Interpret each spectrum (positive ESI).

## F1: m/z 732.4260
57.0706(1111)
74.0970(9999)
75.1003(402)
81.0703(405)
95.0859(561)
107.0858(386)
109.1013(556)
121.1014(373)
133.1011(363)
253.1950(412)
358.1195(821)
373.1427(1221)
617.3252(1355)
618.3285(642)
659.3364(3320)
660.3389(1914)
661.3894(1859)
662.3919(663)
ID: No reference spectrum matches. No formula scored well. Low-mass fragments fit 109.1013 C8H13+, 95.0859 C7H11+, 74.0970 C4H12N+. tR 10.8 min.

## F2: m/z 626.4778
57.0706(1115) C4H9+
74.0970(9999)
75.1003(411)
89.0602(562)
95.0859(321)
109.1014(309)
133.0862(280)
173.1324(253)
187.1115(336)
191.1797(312)
203.1789(294)
211.1484(286)
221.1897(425) C15H25O+
253.1949(627) C19H25+
299.2003(1160) C20H27O2+
315.1957(595) C20H27O3+
353.2473(851) C24H33O2+
483.3252(501)
ID: Tentative composition C39H64NO5+. tR 10.8 min.

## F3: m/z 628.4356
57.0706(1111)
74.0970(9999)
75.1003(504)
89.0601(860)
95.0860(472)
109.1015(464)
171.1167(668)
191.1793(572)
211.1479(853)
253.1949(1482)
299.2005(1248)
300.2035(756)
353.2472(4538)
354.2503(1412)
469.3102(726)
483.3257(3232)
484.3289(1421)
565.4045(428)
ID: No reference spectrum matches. Formula candidates: C41H58NO4+ (77% of fragment height). Low-mass fragments fit 171.1167 C13H15+, 89.0601 C4H9O2+, 74.0970 C4H12N+. tR 10.9 min.

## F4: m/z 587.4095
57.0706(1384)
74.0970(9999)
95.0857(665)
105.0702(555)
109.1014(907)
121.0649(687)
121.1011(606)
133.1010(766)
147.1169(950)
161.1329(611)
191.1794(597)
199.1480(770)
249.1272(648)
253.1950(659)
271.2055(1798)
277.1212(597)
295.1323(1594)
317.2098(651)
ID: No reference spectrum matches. No formula scored well. Low-mass fragments fit 161.1329 C12H17+, 121.0649 C8H9O+, 109.1014 C8H13+, 105.0702 C8H9+, 95.0857 C7H11+, 74.0970 C4H12N+. tR 10.9 min.

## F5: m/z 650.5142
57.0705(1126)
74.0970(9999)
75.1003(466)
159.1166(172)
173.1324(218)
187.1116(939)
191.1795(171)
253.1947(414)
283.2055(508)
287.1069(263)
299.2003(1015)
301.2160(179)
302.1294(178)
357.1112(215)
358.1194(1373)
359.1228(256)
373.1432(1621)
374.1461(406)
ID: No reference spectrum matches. Formula candidates: C42H68NO4+ (51% of fragment height). Under C42H68NO4+: assigned ions: 299.2003 C20H27O2+, 283.2055 C20H27O+, 253.1947 C19H25+, 187.1116 C13H15O+, 74.0970 C4H12N+, 57.0705 C4H9+. tR 10.9 min.

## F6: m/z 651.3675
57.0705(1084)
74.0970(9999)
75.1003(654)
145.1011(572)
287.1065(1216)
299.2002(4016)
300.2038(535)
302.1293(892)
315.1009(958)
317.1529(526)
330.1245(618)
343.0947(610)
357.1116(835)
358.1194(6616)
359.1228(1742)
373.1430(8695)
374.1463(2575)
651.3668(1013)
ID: Tentative composition C40H52NaO6+. Another ion of the same compound would help confirm this. tR 10.9 min.

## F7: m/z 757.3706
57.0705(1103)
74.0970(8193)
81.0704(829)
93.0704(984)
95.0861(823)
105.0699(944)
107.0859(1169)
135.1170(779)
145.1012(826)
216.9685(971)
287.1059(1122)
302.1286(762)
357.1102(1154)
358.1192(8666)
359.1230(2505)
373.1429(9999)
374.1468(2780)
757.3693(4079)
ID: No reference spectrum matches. No formula scored well. Low-mass fragments fit 107.0859 C8H11+, 105.0699 C8H9+, 95.0861 C7H11+, 93.0704 C7H9+, 81.0704 C6H9+, 74.0970 C4H12N+. tR 10.9 min.

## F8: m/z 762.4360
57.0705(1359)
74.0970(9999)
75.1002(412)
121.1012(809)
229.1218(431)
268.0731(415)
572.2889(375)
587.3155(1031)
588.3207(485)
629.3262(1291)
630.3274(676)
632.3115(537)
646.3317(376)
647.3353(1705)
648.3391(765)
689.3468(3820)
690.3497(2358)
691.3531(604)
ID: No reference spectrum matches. No formula scored well. Low-mass fragments fit 74.0970 C4H12N+. tR 10.9 min.

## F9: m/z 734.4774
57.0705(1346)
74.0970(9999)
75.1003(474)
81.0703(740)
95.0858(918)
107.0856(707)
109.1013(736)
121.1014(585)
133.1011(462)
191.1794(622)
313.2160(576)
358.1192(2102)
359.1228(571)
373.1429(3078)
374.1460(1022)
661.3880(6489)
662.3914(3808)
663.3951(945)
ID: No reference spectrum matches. No formula scored well. Low-mass fragments fit 109.1013 C8H13+, 107.0856 C8H11+, 95.0858 C7H11+, 81.0703 C6H9+, 74.0970 C4H12N+. tR 10.9 min.

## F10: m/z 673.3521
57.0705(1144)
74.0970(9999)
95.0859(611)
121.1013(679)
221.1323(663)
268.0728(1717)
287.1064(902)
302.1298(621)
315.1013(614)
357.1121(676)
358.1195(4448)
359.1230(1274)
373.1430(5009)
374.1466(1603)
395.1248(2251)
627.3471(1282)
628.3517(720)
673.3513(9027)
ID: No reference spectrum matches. No formula scored well. Mass differences fit CH2O2 to 627.3471. Low-mass fragments fit 95.0859 C7H11+, 74.0970 C4H12N+. tR 11.0 min.

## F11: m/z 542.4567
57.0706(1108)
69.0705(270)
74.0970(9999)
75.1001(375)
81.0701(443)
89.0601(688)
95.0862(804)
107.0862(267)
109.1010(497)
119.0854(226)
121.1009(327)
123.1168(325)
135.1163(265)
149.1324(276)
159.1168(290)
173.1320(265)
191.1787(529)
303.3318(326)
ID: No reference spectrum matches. Formula candidates: C35H60NO3+ (54% of fragment height). Top candidate: [M+H]+ of C35H59NO3. Under C35H60NO3+: main product ions: 109.1010 C8H13+, 95.0862 C7H11+, 81.0701 C6H9+, 74.0970 C4H12N+, 57.0706 C4H9+. tR 11.1 min.

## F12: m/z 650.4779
57.0706(1151) C4H9+
69.0705(255)
74.0970(9999) C4H12N+
75.1002(426)
95.0859(297)
109.1015(277)
159.1168(2644)
160.1202(345)
173.1324(2890)
174.1358(417)
185.1324(1181) C14H17+
191.1794(346)
199.1477(288)
253.1950(429) C19H25+
255.2107(1501) C19H27+
256.2131(331)
339.1929(345)
373.1430(317)
ID: Tentative composition C41H64NO5+. tR 11.1 min.

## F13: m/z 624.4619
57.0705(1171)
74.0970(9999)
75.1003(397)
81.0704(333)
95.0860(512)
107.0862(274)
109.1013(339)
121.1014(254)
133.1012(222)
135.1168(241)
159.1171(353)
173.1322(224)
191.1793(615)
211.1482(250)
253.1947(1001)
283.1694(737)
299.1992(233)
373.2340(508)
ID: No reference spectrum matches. No formula scored well. Low-mass fragments fit 95.0860 C7H11+, 74.0970 C4H12N+. tR 11.1 min.

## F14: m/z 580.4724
57.0705(1056) C4H9+
69.0705(1012) C5H9+
74.0970(7153) C4H12N+
81.0704(771) C6H9+
95.0859(1137) C7H11+
109.1013(649) C8H13+
133.1011(857)
155.0854(2201) C12H11+
159.1167(1743)
173.1325(948)
197.1325(1344) C15H17+
211.1480(4194) C16H19+
212.1512(695)
231.1740(980) C16H23O+
253.1948(9999) C19H25+
254.1982(2356)
282.2787(788) C18H36NO+
299.1999(1808)
ID: Tentative composition C38H62NO3+. tR 11.2 min.

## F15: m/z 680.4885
57.0705(1108) C4H9+
74.0970(9999) C4H12N+
75.1002(465)
81.0703(370)
95.0858(597) C7H11+
155.0853(514) C12H11+
159.1167(715)
173.1323(537)
191.1792(2153) C14H23+
192.1827(912)
197.1323(481) C15H17+
211.1479(1383) C16H19+
253.1947(9462) C19H25+
254.1982(2174)
269.1895(341)
281.1896(569) C20H25O+
313.2157(2447)
314.2189(887)
ID: Tentative composition C42H66NO6+. Another ion of the same compound would help confirm this. tR 11.2 min.

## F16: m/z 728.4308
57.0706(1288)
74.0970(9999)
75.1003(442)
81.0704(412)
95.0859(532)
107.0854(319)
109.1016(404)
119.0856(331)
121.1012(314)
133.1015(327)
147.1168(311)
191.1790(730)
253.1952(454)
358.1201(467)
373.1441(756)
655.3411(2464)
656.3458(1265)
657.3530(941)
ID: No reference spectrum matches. Formula candidates: C48H58NO5+ (49% of fragment height). Low-mass fragments fit 95.0859 C7H11+. tR 11.2 min.

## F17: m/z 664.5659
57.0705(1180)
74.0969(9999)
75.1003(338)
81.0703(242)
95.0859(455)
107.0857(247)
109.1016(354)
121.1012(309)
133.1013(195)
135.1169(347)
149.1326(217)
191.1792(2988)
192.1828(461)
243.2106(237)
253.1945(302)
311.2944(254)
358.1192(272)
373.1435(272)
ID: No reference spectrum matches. Formula candidates: C44H74NO3+ (74% of fragment height). Under C44H74NO3+: peaks explained: 191.1792 C14H23+, 95.0859 C7H11+, 57.0705 C4H9+. tR 11.2 min.

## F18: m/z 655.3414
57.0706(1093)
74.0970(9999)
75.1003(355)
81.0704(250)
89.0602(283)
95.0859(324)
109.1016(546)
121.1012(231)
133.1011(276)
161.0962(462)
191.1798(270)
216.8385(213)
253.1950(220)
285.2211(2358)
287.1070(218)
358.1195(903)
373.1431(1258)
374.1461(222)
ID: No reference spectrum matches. No formula scored well. Low-mass fragments fit 109.1016 C8H13+, 74.0970 C4H12N+. tR 11.2 min.

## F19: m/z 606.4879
57.0705(1161) C4H9+
59.0497(268)
74.0970(9999) C4H12N+
75.1002(388)
81.0705(397)
95.0858(669) C7H11+
107.0858(295)
109.1014(546) C8H13+
121.1013(314)
135.1171(404)
147.1170(279)
191.1794(3798) C14H23+
192.1829(633)
217.1947(515) C16H25+
235.2055(300)
253.1942(493)
299.2004(426) C20H27O2+
313.2156(366)
ID: Tentative composition C40H64NO3+. Another ion of the same compound would help confirm this. tR 11.2 min.

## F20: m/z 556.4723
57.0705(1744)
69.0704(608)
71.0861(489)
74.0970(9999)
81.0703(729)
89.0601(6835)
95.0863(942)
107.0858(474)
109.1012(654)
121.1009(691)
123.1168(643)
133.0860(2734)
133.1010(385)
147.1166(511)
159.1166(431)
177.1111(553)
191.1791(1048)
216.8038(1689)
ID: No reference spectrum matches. No formula scored well. Low-mass fragments fit 109.1012 C8H13+, 89.0601 C4H9O2+, 81.0703 C6H9+, 74.0970 C4H12N+, 69.0704 C5H9+. Commonly read as 89.0601 (polyethylene glycol unit), though other structures fit. tR 11.3 min.

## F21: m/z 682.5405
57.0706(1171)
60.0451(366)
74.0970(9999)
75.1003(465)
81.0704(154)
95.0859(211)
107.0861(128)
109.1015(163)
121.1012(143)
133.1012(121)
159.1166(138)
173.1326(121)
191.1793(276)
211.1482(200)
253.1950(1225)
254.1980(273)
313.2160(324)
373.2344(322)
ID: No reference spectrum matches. Formula candidates: C43H72NO5+ (70% of fragment height). Under C43H72NO5+: fragment formulas: 253.1950 C19H25+, 57.0706 C4H9+. tR 11.3 min.

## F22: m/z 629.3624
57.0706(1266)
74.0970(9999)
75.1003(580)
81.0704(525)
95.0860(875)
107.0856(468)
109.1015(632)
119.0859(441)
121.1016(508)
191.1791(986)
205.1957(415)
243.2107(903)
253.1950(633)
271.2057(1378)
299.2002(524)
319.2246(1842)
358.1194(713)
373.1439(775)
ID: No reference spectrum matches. No formula scored well. Low-mass fragments fit 109.1015 C8H13+, 95.0860 C7H11+, 81.0704 C6H9+. tR 11.3 min.

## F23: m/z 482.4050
57.0705(404) C4H9+
74.0970(1100)
83.0860(301)
89.0602(4951)
95.0859(342)
117.0700(281)
133.0860(2284)
159.0808(493) C11H11O+
171.0807(329)
173.0962(350)
173.1321(271)
177.1121(551)
187.1117(9999) C13H15O+
188.1150(1349)
213.1269(425)
241.1576(377)
283.1739(455)
283.2055(827)
ID: C25H56NO7+; most likely C25H52O7 as [M+NH4]+. No structure assigned. Class: Organooxygen compounds. This scan alone may not settle the call. tR 11.3 min.
Ranked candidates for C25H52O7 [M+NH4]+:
  CCCCCCCCCCCCCOCCOCCOCCOCCOCCOCCO: 0.17
  CCCCCCCCCCCC(C)OCCOCCOCCOCCOCCOCCO (in silico): 0.10
  CC(C)CCCCCCCCCCOCCOCCOCCOCCOCCOCCO: 0.03
  none of these: 0.70

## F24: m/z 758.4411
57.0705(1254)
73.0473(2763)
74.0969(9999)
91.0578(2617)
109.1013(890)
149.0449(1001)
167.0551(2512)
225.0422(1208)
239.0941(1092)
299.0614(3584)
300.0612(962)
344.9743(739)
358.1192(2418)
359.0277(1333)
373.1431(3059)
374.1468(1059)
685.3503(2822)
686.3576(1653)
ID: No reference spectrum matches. No formula scored well. Low-mass fragments fit 149.0449 C5H9O5+, 109.1013 C8H13+, 74.0969 C4H12N+. tR 11.4 min.

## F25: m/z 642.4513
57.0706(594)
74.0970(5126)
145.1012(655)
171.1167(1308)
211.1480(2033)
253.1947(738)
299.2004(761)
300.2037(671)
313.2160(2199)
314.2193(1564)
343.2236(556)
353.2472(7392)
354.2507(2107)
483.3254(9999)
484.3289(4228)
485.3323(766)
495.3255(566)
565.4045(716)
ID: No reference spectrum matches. No formula scored well. Low-mass fragments fit 171.1167 C13H15+, 74.0970 C4H12N+. tR 11.4 min.

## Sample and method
Source given for the study: environmental samples
Mass spectrometer: Q Exactive HF
Preparation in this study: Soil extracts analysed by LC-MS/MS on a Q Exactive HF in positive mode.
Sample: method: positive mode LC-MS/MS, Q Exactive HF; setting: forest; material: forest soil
Study: Tuebingen Forest Soil Meta-Metabolome
Keywords: Soil, Meta-Metabolome
MassIVE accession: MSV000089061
